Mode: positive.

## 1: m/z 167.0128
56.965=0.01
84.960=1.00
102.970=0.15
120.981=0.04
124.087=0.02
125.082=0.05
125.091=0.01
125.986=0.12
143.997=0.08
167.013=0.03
Reads as inorganic or metal-containing ion. Retention time: 8.7 min.

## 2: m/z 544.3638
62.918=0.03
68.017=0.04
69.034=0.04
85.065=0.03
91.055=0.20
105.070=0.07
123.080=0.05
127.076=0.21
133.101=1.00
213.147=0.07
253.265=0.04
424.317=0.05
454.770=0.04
Ion C32H50NO6+, likely [M+NH4]+ of C32H46O6; structure open. Retention time: 8.6 min.
Assigned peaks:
m/z 133.101 C10H13+
m/z 127.076 C7H11O2+
m/z 123.080 C8H11O+
m/z 105.070 C8H9+
m/z 91.055 C7H7+

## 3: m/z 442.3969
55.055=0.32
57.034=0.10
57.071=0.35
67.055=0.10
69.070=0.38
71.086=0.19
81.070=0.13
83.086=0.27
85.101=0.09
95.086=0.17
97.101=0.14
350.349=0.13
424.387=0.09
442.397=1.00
A weak lead: MG 24:1, C27H52O4, [M+H]+. What was isolated is the M+1 isotope of that ion. Retention time: 8.5 min.

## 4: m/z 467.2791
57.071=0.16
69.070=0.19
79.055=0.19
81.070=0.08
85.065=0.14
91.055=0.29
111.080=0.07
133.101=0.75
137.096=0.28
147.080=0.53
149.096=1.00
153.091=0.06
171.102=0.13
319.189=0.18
The ion is C29H39O5+. Retention time: 8.6 min.
Candidates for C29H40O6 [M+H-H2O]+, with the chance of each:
CCCc1ccc(C2OC(C(O)CO)C3OC(c4ccc(CCC)cc4)OC(CCC)C3O2)cc1, p=30%
none of these, p=70%
Assigned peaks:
m/z 319.189 C19H27O4+ (C10H12O lost)
m/z 171.102 C9H15O3+
m/z 153.091 C9H13O2+
m/z 149.096 C10H13O+
m/z 147.080 C10H11O+
m/z 137.096 C9H13O+
m/z 133.101 C10H13+
m/z 111.080 C7H11O+
m/z 91.055 C7H7+
m/z 85.065 C5H9O+
m/z 81.070 C6H9+
m/z 79.055 C6H7+
m/z 69.070 C5H9+
m/z 57.071 C4H9+

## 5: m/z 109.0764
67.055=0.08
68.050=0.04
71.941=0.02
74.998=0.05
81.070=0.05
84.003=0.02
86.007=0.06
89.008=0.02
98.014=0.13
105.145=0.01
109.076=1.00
The ion is C6H9N2+. Retention time: 8.6 min.

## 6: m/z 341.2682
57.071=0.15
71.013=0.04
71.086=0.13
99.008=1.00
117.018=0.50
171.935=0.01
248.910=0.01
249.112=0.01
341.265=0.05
Likely Bis(2-ethylhexyl), CCCCC(CC)COC(=O)C=CC(=O)OCC(CC)CCCC (C20H36O4, [M+H]+). Class: Fatty Acyls. Retention time: 8.7 min.
Candidates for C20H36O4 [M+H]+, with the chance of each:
Bis(2-ethylhexyl), CCCCC(CC)COC(=O)C=CC(=O)OCC(CC)CCCC, p=80%
none of these, p=20%
Assigned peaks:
m/z 341.265 C20H37O4+ precursor
m/z 117.018 C4H5O4+
m/z 99.008 C4H3O3+
m/z 71.086 C5H11+
m/z 71.013 C3H3O2+
m/z 57.071 C4H9+

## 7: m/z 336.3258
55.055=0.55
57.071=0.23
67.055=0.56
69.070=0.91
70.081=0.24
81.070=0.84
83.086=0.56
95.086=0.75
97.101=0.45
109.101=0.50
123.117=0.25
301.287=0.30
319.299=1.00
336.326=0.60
A weak lead: FA 22:2 amide, C22H41NO, [M+H]+. Retention time: 8.7 min.
Assigned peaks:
m/z 336.326 C22H42NO+ precursor
m/z 319.299 C22H39O+ (NH3 lost)
m/z 123.117 C9H15+
m/z 109.101 C8H13+
m/z 97.101 C7H13+
m/z 95.086 C7H11+
m/z 83.086 C6H11+
m/z 81.070 C6H9+
m/z 69.070 C5H9+
m/z 67.055 C5H7+
m/z 57.071 C4H9+
m/z 55.055 C4H7+

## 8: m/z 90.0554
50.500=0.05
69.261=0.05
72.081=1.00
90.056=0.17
The ion is C3H8NO2+. This scan alone may not settle the call. Some main peaks are unassigned, so the spectrum may be mixed. Retention time: 8.7 min.

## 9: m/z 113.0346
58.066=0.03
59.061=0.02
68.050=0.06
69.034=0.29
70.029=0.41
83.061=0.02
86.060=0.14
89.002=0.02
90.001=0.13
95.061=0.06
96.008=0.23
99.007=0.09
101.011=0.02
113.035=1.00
Tentatively Uracil, O=c1cc[nH]c(=O)[nH]1 (C4H4N2O2, [M+H]+). Retention time: 8.5 min.

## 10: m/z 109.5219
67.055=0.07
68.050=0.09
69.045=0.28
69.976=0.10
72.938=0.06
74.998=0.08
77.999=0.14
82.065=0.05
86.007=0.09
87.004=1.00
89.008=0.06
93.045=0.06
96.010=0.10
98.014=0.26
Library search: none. No confident formula. Retention time: 8.5 min.

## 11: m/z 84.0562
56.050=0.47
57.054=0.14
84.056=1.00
Ion C3H6N3+, likely [M+H]+ of C3H5N3; structure open. Retention time: 8.6 min.

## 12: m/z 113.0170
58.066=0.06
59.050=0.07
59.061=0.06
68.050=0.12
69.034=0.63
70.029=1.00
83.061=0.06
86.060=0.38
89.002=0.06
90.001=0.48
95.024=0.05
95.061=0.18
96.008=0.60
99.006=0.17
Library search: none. No confident formula. Retention time: 8.6 min.

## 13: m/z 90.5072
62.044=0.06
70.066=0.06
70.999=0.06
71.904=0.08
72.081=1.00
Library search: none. No confident formula. Retention time: 8.7 min.

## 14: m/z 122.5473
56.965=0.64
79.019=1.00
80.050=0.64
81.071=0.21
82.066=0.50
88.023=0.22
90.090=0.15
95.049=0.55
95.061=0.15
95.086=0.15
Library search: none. No confident formula. Retention time: 8.5 min.

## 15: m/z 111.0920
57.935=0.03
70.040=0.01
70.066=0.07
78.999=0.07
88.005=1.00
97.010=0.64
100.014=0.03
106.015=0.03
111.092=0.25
Tentative composition C6H11N2+. This scan alone may not settle the call. Some main peaks are unassigned, so the spectrum may be mixed. Retention time: 8.6 min.

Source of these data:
Acquired on: Q Exactive Plus
This injection: method: C18 reverse phase, positive mode, Q Exactive Plus; material: backyard soil; extract: methanol/dichloromethane/ethyl acetate/acetonitrile 1:1:1:1; state: MO; setting: city: Blue Springs
Project: Universtiy of Oklahoma USA soils 2019
Tags: soil, citizen science
